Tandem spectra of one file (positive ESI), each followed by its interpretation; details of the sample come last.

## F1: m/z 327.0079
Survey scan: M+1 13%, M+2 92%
98.985(1000) 174.992(173) [C3H9ClO4P+] 89.060(40) 301.783(38) 233.035(37)
Best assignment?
Tentative composition C9H19Cl3O4P+. Likely class: Organic phosphoric acids and derivatives. Retention 9.2 min. Collision energy 40.
Possible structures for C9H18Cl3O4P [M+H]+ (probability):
- Tris(1-chloro-2-propyl)phosphate, CC(CCl)OP(=O)(OC(C)CCl)OC(C)CCl, p=0.30
- Tris(2-chloropropyl) phosphate, CC(Cl)COP(=O)(OCC(C)Cl)OCC(C)Cl, p=0.04
- something else, p=0.66

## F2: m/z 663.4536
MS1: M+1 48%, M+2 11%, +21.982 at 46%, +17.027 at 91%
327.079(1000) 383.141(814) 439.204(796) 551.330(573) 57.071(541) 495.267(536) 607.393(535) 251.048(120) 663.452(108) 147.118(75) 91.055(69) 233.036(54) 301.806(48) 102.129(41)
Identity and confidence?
By mass alone: 147.118 C11H15+, 91.055 C7H7+. Formula: undetermined. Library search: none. Retention 9.2 min. Collision energy 40.

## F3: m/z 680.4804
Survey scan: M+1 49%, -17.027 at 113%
88.113(1000) 327.079(906) [C18H16O4P+] 439.203(890) 495.267(721) 607.394(712) [C38H56O4P+] 57.071(589) [C4H9+] 383.141(580) 663.452(548) 551.333(351) [C34H48O4P+] 301.781(260) 589.624(150) 301.814(144) 111.042(120) 75.083(112)
Annotation?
Tentative composition C42H67NO4P+. Retention 9.2 min. Collision energy 40.

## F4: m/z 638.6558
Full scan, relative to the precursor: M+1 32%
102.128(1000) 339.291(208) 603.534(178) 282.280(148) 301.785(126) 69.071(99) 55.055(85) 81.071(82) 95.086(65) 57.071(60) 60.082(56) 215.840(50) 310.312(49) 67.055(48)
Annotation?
By mass alone: 102.128 C6H16N+, 95.086 C7H11+, 81.071 C6H9+. Tentative formulas, best first: C40H84N3O2+ (43% of fragment height). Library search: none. Retention 9.2 min. Collision energy 40.

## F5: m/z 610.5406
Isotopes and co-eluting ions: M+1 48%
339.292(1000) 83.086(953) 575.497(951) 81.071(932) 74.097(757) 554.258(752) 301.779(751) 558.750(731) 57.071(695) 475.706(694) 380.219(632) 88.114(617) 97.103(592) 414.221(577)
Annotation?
Tentative composition C37H72NO5+. Retention 9.2 min. Collision energy 40.

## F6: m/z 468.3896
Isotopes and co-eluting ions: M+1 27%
89.060(1000) 283.176(913) 133.087(543) 177.113(226) 57.071(188) [C4H9+] 53.992(179)
What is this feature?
Likely formula C24H50O7 ([M+NH4]+, ion C24H54NO7+). Likely class: Organooxygen compounds. Retention 9.3 min. Collision energy 40.
Possible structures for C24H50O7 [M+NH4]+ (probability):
- Hexaethylene glycol monododecyl ether, CCCCCCCCCCCCOCCOCCOCCOCCOCCOCCO, p=0.09
- CCCCCCCCCCC(C)OCCOCCOCCOCCOCCOCCO (in silico), p=0.05
- CCCCCCCC(CCCC)OCCOCCOCCOCCOCCOCCO, p=0.04
- something else, p=0.82

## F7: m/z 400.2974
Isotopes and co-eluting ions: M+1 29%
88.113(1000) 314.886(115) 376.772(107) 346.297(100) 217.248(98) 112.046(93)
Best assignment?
By mass alone: 88.113 C5H14N+. Tentative formulas, best first: C22H43NO3P+ (38% of fragment height). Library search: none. Retention 9.3 min. Collision energy 40.

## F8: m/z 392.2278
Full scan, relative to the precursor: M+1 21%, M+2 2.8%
113.060(1000) [C6H9O2+] 69.034(106) [C4H5O+] 149.024(46) [C8H5O3+]
What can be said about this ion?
Tentatively C=C(C)C(=O)OCCOCCOCCOCCOCCOC(=O)C(=C)C or a related isomer (C18H30O8, [M+NH4]+). Retention 9.3 min. Collision energy 40.
Possible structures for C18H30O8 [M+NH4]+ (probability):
- C=C(C)C(=O)OCCOCCOCCOCCOCCOC(=O)C(=C)C, p=0.37
- something else, p=0.63

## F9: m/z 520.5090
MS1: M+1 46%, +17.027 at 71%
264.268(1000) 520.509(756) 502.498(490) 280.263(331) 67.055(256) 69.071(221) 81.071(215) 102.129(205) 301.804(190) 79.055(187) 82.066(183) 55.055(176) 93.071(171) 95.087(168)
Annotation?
By mass alone: 102.129 C6H16N+, 93.071 C7H9+, 81.071 C6H9+. Formula: undetermined. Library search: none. Retention 9.3 min. Collision energy 40.

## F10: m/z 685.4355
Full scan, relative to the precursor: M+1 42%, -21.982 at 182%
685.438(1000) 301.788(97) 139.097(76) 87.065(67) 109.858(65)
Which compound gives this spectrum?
The ion is C42H63NaO4P+. This ion alone may not settle the call. Retention 9.3 min. Collision energy 40.

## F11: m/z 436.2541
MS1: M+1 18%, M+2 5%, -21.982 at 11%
113.060(1000) [C6H9O2+] 69.034(114) [C4H5O+] 301.804(42)
Which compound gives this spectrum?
Tentatively C=C(C)C(=O)OCCOCCOCCOCCOCCOCCOC(=O)C(=C)C (C20H34O9, [M+NH4]+). Likely class: Carboxylic acids and derivatives. Retention 9.3 min. Collision energy 40.
Possible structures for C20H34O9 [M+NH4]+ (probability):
- C=C(C)C(=O)OCCOCCOCCOCCOCCOCCOC(=O)C(=C)C, p=0.68
- something else, p=0.32

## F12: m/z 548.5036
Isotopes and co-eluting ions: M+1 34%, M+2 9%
107.050(1000) [C7H7O+] 149.060(500) 167.071(196) [C9H11O3+] 301.788(163) 419.354(162) [C27H47O3+] 57.071(139) [C4H9+] 163.112(106) [C11H15O+] 490.340(69) 86.016(55) 503.106(54) 74.041(51) 110.128(51)
Identity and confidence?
Likely Irganox 1076, CCCCCCCCCCCCCCCCCCOC(=O)CCc1cc(C(C)(C)C)c(O)c(C(C)(C)C)c1 or a close isomer (C35H62O3, [M+NH4]+). Likely class: Fatty Acyls. Retention 9.3 min. Collision energy 40.
Possible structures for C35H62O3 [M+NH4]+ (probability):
- Irganox 1076, CCCCCCCCCCCCCCCCCCOC(=O)CCc1cc(C(C)(C)C)c(O)c(C(C)(C)C)c1, p=0.79
- something else, p=0.21

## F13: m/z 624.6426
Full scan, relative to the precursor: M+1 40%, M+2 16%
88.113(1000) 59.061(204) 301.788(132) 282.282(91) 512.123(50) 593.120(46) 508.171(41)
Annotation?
By mass alone: 88.113 C5H14N+. Tentative formulas, best first: C44H82N+ (36% of fragment height). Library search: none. Retention 9.3 min. Collision energy 40.

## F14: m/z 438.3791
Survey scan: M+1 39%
102.129(1000) 89.060(857) 239.149(770) 301.806(530) 133.087(376) 113.060(362) [C6H9O2+] 80.949(250) 177.113(211) 88.113(203) 79.034(143)
What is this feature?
Tentative composition C23H52NO6+. Likely class: Organooxygen compounds. Retention 9.3 min. Collision energy 40.

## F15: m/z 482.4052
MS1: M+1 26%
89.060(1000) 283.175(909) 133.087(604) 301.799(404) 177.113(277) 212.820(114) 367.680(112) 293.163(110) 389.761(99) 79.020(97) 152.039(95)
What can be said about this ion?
Tentative composition C25H56NO7+. The call may need more than this one scan. Retention 9.3 min. Collision energy 40.
Possible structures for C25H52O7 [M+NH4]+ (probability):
- CCCCCCCCCCCCCOCCOCCOCCOCCOCCOCCO, p=0.18
- CCCCCCCCCCCC(C)OCCOCCOCCOCCOCCOCCO (in silico), p=0.04
- something else, p=0.78

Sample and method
Instrument: Thermo Q Exactive HF hybrid Orbitrap
Run type: blank
Project: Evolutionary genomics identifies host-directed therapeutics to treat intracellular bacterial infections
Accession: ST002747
